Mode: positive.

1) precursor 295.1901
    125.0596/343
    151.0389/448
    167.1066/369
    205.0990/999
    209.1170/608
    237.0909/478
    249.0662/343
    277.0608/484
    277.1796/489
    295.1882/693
Likely formula C17H26O4 ([M+H]+, ion C17H27O4+). (p = 0.77). Observed at 3.9 min.
Assigned peaks: 295.1882: precursor | 277.1796: C17H25O3+ (H2O lost) | 209.1170: C12H17O3+ (C5H10O lost) | 167.1066: C10H15O2+ (C7H12O2 lost) | 151.0389: C8H7O3+ (C9H20O lost) | 125.0596: C7H9O2+ (C10H18O2 lost)

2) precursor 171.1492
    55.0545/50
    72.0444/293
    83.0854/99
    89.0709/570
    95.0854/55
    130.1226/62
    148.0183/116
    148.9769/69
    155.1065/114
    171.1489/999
Likely formula C9H18N2O ([M+H]+, ion C9H19N2O+). (p = 0.87). Observed at 3.5 min.
Assigned peaks: 171.1489: precursor | 130.1226: C7H16NO+ (C2H3N lost) | 95.0854: C7H11+ (C2H8N2O lost) | 89.0709: C3H9N2O+ (C6H10 lost) | 83.0854: C6H11+ (C3H8N2O lost) | 72.0444: C3H6NO+ (C6H13N lost) | 55.0545: C4H7+ (C5H12N2O lost)
Candidates for C9H18N2O [M+H]+, with the chance of each: 3-Cyclohexyl-1,1-dimethylurea, CN(C)C(=O)NC1CCCCC1, p=0.47 | not listed, p=0.53

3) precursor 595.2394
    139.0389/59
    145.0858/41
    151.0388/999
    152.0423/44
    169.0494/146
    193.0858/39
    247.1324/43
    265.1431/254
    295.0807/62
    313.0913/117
Best ion formula, uncertain: C29H39O13+. (p = 0.81). Observed at 3.8 min.
Assigned peaks: 313.0913: C14H17O8+ | 295.0807: C14H15O7+ | 265.1431: C15H21O4+ | 247.1324: C15H19O3+ | 169.0494: C8H9O4+ | 151.0388: C8H7O3+ | 145.0858: C7H13O3+ | 139.0389: C7H7O3+

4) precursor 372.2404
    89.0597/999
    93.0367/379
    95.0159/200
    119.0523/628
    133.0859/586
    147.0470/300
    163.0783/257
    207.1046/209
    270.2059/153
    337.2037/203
Neutral losses: H2O + NH3 to 337.2037. Low-mass fragments fit 133.0859 C6H13O3+, 89.0597 C4H9O2+. Observed at 3.7 min.

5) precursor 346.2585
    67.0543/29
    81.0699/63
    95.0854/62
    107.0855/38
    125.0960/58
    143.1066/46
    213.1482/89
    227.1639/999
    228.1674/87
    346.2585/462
Likely formula C18H32O5 ([M+NH4]+, ion C18H36NO5+). (p = 0.86). Observed at 3.8 min.
Assigned peaks: 346.2585: precursor | 227.1639: C13H23O3+ (C5H13NO2 lost) | 213.1482: C12H21O3+ (C6H15NO2 lost) | 143.1066: C8H15O2+ | 125.0960: C8H13O+ | 95.0854: C7H11+ | 81.0699: C6H9+

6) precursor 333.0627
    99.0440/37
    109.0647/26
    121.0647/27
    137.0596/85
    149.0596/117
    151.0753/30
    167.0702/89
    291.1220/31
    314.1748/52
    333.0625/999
[M+Na]+ of C12H14N4O4S, probably Sulfadimethoxine, COc1cc(NS(=O)(=O)c2ccc(N)cc2)nc(OC)n1. Likely class: Benzene and substituted derivatives. Another ion of the same compound would help confirm this. (p = 0.73). Observed at 3.8 min.
Assigned peaks: 333.0625: precursor | 167.0702: C9H11O3+ (C3H3N4NaOS lost) | 151.0753: C9H11O2+ (C3H3N4NaO2S lost) | 149.0596: C9H9O2+ (C3H5N4NaO2S lost) | 137.0596: C8H9O2+ (C4H5N4NaO2S lost) | 121.0647: C8H9O+ | 109.0647: C7H9O+ | 99.0440: C5H7O2+

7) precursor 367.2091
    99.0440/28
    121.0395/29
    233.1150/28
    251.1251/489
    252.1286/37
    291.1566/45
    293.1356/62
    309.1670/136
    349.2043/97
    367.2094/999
Likely formula C18H32O6 ([M+Na]+, ion C18H32NaO6+). (p = 0.85). Observed at 3.8 min.
Assigned peaks: 367.2094: precursor | 309.1670: C15H26NaO5+ (C3H6O lost) | 293.1356: C14H22NaO5+ (C4H10O lost) | 291.1566: C15H24NaO4+ (C3H8O2 lost) | 251.1251: C12H20NaO4+ (C6H12O2 lost) | 233.1150: C12H18NaO3+ (C6H14O3 lost) | 99.0440: C5H7O2+

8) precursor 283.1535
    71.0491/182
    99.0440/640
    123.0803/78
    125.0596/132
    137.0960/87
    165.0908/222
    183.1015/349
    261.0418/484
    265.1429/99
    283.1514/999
Neutral losses: H2O to 265.1429, C6H10O4 to 137.0960. Low-mass fragments fit 137.0960 C9H13O+, 125.0596 C7H9O2+, 123.0803 C8H11O+, 99.0440 C5H7O2+, 71.0491 C4H7O+. Observed at 3.5 min.

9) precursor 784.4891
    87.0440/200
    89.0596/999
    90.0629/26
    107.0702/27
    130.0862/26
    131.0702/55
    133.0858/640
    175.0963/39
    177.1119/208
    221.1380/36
[M+NH4]+ of C34H70O18, probably HO-PEG17-OH, OCCOCCOCCOCCOCCOCCOCCOCCOCCOCCOCCOCCOCCOCCOCCOCCOCCO. (p = 0.87). Observed at 3.6 min.
Assigned peaks: 177.1119: C8H17O4+ from *CCOCCOCCOCCO | 133.0858: C6H13O3+ from *CCOCCOCCO | 131.0702: C6H11O3+ | 89.0596: C4H9O2+ from *CCOCCO | 87.0440: C4H7O2+
Candidates for C34H70O18 [M+NH4]+, with the chance of each: HO-PEG17-OH, OCCOCCOCCOCCOCCOCCOCCOCCOCCOCCOCCOCCOCCOCCOCCOCCOCCO, p=0.87 | not listed, p=0.13

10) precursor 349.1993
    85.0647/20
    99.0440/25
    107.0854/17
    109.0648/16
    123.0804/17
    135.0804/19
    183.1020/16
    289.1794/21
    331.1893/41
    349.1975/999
Neutral losses: H2O to 331.1893, C2H4O2 to 289.1794. Tentative formulas, best first: C20H29O5+ (score 0.84, explains 96%). Under C20H29O5+: main product ions: 331.1893 C20H27O4+, 289.1794 C18H25O3+, 183.1020 C10H15O3+, 135.0804 C9H11O+, 123.0804 C8H11O+, 109.0648 C7H9O+, 107.0854 C8H11+, 99.0440 C5H7O2+, 85.0647 C5H9O+. Observed at 4.0 min.

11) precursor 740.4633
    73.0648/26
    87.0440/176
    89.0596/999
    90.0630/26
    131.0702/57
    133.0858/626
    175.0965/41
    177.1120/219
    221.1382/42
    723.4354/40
[M+NH4]+ of C32H66O17, probably HO-PEG16-OH, OCCOCCOCCOCCOCCOCCOCCOCCOCCOCCOCCOCCOCCOCCOCCOCCO. (p = 0.84). Observed at 3.5 min.
Assigned peaks: 221.1382: C10H21O5+ from *CCOCCOCCOCCOCCO | 177.1120: C8H17O4+ from *CCOCCOCCOCCO | 175.0965: C8H15O4+ | 133.0858: C6H13O3+ from *CCOCCOCCO | 131.0702: C6H11O3+ | 89.0596: C4H9O2+ from *CCOCCO | 87.0440: C4H7O2+
Candidates for C32H66O17 [M+NH4]+, with the chance of each: HO-PEG16-OH, OCCOCCOCCOCCOCCOCCOCCOCCOCCOCCOCCOCCOCCOCCOCCOCCO, p=0.84 | not listed, p=0.16

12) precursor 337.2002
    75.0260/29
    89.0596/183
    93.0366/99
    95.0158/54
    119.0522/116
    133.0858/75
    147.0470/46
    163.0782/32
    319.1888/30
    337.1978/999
Neutral losses: H2O to 319.1888. Low-mass fragments fit 133.0858 C6H13O3+, 89.0596 C4H9O2+. Observed at 3.7 min.

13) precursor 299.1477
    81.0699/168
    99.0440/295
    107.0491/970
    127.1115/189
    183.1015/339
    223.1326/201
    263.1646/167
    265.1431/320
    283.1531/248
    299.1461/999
A weak lead: MG 10:1;O2, C13H24O6, [M+Na]+. Another ion of the same compound would help confirm this. (p = 0.51). Observed at 3.8 min.
Assigned peaks: 299.1461: precursor | 223.1326: C13H19O3+ (H5NaO3 lost) | 183.1015: C10H15O3+ (C3H9NaO3 lost) | 127.1115: C8H15O+ (C5H9NaO5 lost) | 107.0491: C7H7O+ (C6H17NaO5 lost) | 99.0440: C5H7O2+ | 81.0699: C6H9+

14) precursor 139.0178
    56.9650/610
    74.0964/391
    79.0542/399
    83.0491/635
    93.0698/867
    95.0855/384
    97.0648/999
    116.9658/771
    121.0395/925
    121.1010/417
Unknown. Observed at 3.7 min.

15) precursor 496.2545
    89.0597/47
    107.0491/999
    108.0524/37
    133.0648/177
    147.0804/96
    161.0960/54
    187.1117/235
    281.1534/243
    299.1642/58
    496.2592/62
[M+NH4]+ of C25H34O9; a weak lead is OCC1OC(OC(CCc2ccc(O)cc2)CC(O)CCc2ccc(O)cc2)C(O)C(O)C1O or something close to it. (p = 0.52). Observed at 3.6 min.
Assigned peaks: 496.2592: precursor | 299.1642: C19H23O3+ (C6H15NO6 lost) | 187.1117: C13H15O+ | 161.0960: C11H13O+ | 147.0804: C10H11O+ | 133.0648: C9H9O+ | 107.0491: C7H7O+ | 89.0597: C4H9O2+
Candidates for C25H34O9 [M+NH4]+, with the chance of each: OCC1OC(OC(CCc2ccc(O)cc2)CC(O)CCc2ccc(O)cc2)C(O)C(O)C1O, p=0.52 | OCC1OC(OC(CCc2ccc(O)cc2)C(O)CCCc2ccc(O)cc2)C(O)C(O)C1O, p=0.06 | not listed, p=0.42

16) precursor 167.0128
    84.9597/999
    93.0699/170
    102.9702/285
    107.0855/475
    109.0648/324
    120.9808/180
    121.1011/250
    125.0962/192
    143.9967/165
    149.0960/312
Likely calcium adduct ion: CaC5H7N2O2+. (p = 0.54). Observed at 3.8 min.

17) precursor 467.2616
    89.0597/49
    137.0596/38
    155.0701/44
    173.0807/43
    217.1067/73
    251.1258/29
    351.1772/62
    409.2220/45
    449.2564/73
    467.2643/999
Low-mass fragments fit 155.0701 C8H11O3+, 89.0597 C4H9O2+. Observed at 3.9 min.

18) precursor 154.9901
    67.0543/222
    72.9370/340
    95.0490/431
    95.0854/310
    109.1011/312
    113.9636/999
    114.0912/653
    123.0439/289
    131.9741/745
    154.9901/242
Likely iron adduct ion: FeC4H7N2O+. This scan alone may not settle the call. (p = 0.87). Observed at 3.8 min.

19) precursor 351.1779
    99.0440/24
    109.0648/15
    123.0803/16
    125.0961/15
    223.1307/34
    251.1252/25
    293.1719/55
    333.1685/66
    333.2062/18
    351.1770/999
Best ion formula, uncertain: C17H28NaO6+. (p = 0.63). Observed at 3.6 min.
Assigned peaks: 351.1770: precursor | 293.1719: C15H26NaO4+ (C2H2O2 lost) | 251.1252: C12H20NaO4+ (C5H8O2 lost) | 223.1307: C11H20NaO3+ (C6H8O3 lost) | 125.0961: C8H13O+ | 123.0803: C8H11O+ | 109.0648: C7H9O+ | 99.0440: C5H7O2+

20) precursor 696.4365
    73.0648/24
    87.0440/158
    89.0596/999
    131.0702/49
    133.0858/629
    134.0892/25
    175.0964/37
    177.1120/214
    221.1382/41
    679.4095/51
[M+NH4]+ of C30H62O16, probably HO-PEG15-OH, OCCOCCOCCOCCOCCOCCOCCOCCOCCOCCOCCOCCOCCOCCOCCO. (p = 0.89). Observed at 3.5 min.
Assigned peaks: 679.4095: C30H63O16+ (NH3 lost) | 221.1382: C10H21O5+ from *CCOCCOCCOCCOCCO | 177.1120: C8H17O4+ from *CCOCCOCCOCCO | 133.0858: C6H13O3+ from *CCOCCOCCO | 131.0702: C6H11O3+ | 89.0596: C4H9O2+ from *CCOCCO | 87.0440: C4H7O2+
Candidates for C30H62O16 [M+NH4]+, with the chance of each: HO-PEG15-OH, OCCOCCOCCOCCOCCOCCOCCOCCOCCOCCOCCOCCOCCOCCOCCO, p=0.89 | not listed, p=0.11

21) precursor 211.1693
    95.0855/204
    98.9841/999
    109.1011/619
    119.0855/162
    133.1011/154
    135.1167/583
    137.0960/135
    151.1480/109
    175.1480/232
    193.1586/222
Ion formula C13H23O2+; adduct and structure open. Possibly formed in the source. (p = 1.00). Observed at 3.5 min.
Assigned peaks: 193.1586: C13H21O+ (H2O lost) | 175.1480: C13H19+ (2 H2O lost) | 151.1480: C11H19+ (C2H4O2 lost) | 137.0960: C9H13O+ (C4H10O lost) | 135.1167: C10H15+ (C3H8O2 lost) | 133.1011: C10H13+ (C3H10O2 lost) | 109.1011: C8H13+ (C5H10O2 lost) | 95.0855: C7H11+ (C6H12O2 lost)

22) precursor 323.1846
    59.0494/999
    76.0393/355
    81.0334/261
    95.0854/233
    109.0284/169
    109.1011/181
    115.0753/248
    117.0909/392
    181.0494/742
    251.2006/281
Best ion formula, uncertain: C18H27O5+. This scan alone may not settle the call. (p = 0.85). Observed at 3.7 min.
Assigned peaks: 251.2006: C16H27O2+ (C2O3 lost) | 181.0494: C9H9O4+ (C9H18O lost) | 117.0909: C6H13O2+ | 115.0753: C6H11O2+ | 109.1011: C8H13+ | 109.0284: C6H5O2+ | 95.0854: C7H11+ | 81.0334: C5H5O+ | 59.0494: C3H7O+

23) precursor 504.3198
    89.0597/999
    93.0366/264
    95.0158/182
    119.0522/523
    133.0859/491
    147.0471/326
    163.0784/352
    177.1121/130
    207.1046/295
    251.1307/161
Low-mass fragments fit 133.0859 C6H13O3+, 89.0597 C4H9O2+. Observed at 3.9 min.

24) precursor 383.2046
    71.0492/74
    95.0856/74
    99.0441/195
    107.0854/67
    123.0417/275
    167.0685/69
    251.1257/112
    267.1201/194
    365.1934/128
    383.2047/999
Best ion formula, uncertain: C18H32NaO7+. Another ion of the same compound would help confirm this. (p = 0.77). Observed at 4.0 min.
Assigned peaks: 383.2047: precursor | 365.1934: C18H30NaO6+ (H2O lost) | 267.1201: C12H20NaO5+ (C6H12O2 lost) | 251.1257: C12H20NaO4+ (C6H12O3 lost) | 167.0685: C7H12NaO3+ | 123.0417: C5H8NaO2+ | 107.0854: C8H11+ | 99.0441: C5H7O2+ | 95.0856: C7H11+ | 71.0492: C4H7O+

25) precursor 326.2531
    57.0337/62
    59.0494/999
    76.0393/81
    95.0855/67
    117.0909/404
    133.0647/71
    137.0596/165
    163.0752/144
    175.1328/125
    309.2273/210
[M+NH4]+ of C15H32O6; probably PPG (5), CC(O)COC(C)COC(C)COC(C)COC(C)CO or a near isomer. (p = 0.74). Observed at 3.7 min.
Assigned peaks: 309.2273: C15H33O6+ (NH3 lost) | 175.1328: C9H19O3+ (C6H17NO3 lost) | 137.0596: C8H9O2+ (C7H27NO4 lost) | 133.0647: C9H9O+ (C6H27NO5 lost) | 117.0909: C6H13O2+ | 95.0855: C7H11+ | 59.0494: C3H7O+ | 57.0337: C3H5O+
Candidates for C15H32O6 [M+NH4]+, with the chance of each: PPG (5), CC(O)COC(C)COC(C)COC(C)COC(C)CO, p=0.27 | OCCCOCCCOCCCOCCCOCCCO, p=0.15 | not listed, p=0.58

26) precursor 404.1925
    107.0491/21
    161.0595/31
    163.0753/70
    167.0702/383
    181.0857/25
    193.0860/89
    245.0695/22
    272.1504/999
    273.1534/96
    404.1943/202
Likely formula C19H25N5O5 ([M+H]+, ion C19H26N5O5+). (p = 0.84). Observed at 3.5 min.
Assigned peaks: 404.1943: precursor | 272.1504: C14H18N5O+ (C5H8O4 lost) | 193.0860: C11H13O3+ | 167.0702: C9H11O3+ | 163.0753: C10H11O2+
Candidates for C19H25N5O5 [M+H]+, with the chance of each: CCCCCC(=O)Cc1cnc2c3ncn(C4OC(CO)C(O)C4O)c3ncn12 (in silico), p=0.18 | Nc1nc(C#CCCCC2(O)CCC2)nc2c1ncn2C1OC(CO)C(O)C1O, p=0.03 | not listed, p=0.79

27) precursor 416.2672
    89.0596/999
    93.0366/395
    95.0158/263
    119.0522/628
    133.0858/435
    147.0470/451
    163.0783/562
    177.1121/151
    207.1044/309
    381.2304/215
Neutral losses: H2O + NH3 to 381.2304. Low-mass fragments fit 133.0858 C6H13O3+, 89.0596 C4H9O2+. Observed at 3.8 min.

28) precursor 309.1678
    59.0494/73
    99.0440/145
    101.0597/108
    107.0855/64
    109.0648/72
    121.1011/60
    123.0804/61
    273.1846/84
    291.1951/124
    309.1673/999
Low-mass fragments fit 123.0804 C8H11O+, 121.1011 C9H13+, 109.0648 C7H9O+, 107.0855 C8H11+, 101.0597 C5H9O2+, 99.0440 C5H7O2+, 59.0494 C3H7O+. Observed at 4.0 min.

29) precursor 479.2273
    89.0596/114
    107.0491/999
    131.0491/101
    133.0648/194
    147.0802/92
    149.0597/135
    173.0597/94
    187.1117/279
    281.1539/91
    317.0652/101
[M+H]+ of C25H34O9; a weak lead is OCC1OC(OC(CCc2ccc(O)cc2)CC(O)CCc2ccc(O)cc2)C(O)C(O)C1O or something close to it. (p = 0.51). Observed at 3.6 min.
Assigned peaks: 281.1539: C19H21O2+ (C6H14O7 lost) | 187.1117: C13H15O+ | 173.0597: C11H9O2+ | 149.0597: C9H9O2+ | 147.0802: C10H11O+ | 133.0648: C9H9O+ | 131.0491: C9H7O+ | 107.0491: C7H7O+ | 89.0596: C4H9O2+
Candidates for C25H34O9 [M+H]+, with the chance of each: OCC1OC(OC(CCc2ccc(O)cc2)CC(O)CCc2ccc(O)cc2)C(O)C(O)C1O, p=0.19 | not listed, p=0.81

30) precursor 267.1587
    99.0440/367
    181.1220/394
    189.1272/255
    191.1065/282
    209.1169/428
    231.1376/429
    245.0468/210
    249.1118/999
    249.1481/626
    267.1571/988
Neutral losses: H2O to 249.1481, 2 H2O to 231.1376. Low-mass fragments fit 99.0440 C5H7O2+. Observed at 3.7 min.

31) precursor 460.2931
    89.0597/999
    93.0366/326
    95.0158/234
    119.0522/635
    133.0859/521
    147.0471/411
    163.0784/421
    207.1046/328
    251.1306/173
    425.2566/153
Neutral losses: H2O + NH3 to 425.2566. Low-mass fragments fit 133.0859 C6H13O3+, 89.0597 C4H9O2+. Observed at 3.9 min.

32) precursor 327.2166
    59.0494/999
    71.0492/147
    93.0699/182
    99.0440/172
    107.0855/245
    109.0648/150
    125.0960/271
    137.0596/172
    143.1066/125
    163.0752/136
Likely formula C18H30O5 ([M+H]+, ion C18H31O5+). (p = 0.84). Observed at 3.7 min.
Assigned peaks: 163.0752: C10H11O2+ (C8H20O3 lost) | 143.1066: C8H15O2+ (C10H16O3 lost) | 137.0596: C8H9O2+ (C10H22O3 lost) | 125.0960: C8H13O+ | 109.0648: C7H9O+ | 107.0855: C8H11+ | 99.0440: C5H7O2+ | 93.0699: C7H9+ | 71.0492: C4H7O+ | 59.0494: C3H7O+

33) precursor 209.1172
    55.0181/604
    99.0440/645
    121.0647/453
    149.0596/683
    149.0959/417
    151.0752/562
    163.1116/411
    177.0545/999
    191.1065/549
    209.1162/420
Ion formula C12H17O3+; adduct and structure open. (p = 0.99). Observed at 3.6 min.
Assigned peaks: 209.1162: precursor | 191.1065: C12H15O2+ (H2O lost) | 163.1116: C11H15O+ (CH2O2 lost) | 151.0752: C9H11O2+ (C3H6O lost) | 149.0959: C10H13O+ (C2H4O2 lost) | 149.0596: C9H9O2+ (C3H8O lost) | 121.0647: C8H9O+ (C4H8O2 lost) | 99.0440: C5H7O2+ (C7H10O lost) | 55.0181: C3H3O+ (C9H14O2 lost)

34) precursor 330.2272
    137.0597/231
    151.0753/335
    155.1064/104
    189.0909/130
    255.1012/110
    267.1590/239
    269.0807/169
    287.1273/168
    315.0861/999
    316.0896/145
Likely formula C17H28O5 ([M+NH4]+, ion C17H32NO5+). Some main peaks are unassigned, so the spectrum may be mixed. Observed at 3.5 min.

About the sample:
Source given for the study: built environment
Instrument: Q Exactive
Preparation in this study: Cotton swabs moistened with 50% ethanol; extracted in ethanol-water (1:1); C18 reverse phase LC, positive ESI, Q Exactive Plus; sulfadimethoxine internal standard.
Surface location: Recycle Container Case
Material: wood surface swab
Extract: 50% ethanol
Method: C18 positive ESI Q Exactive Plus
Setting: teaching building
Title: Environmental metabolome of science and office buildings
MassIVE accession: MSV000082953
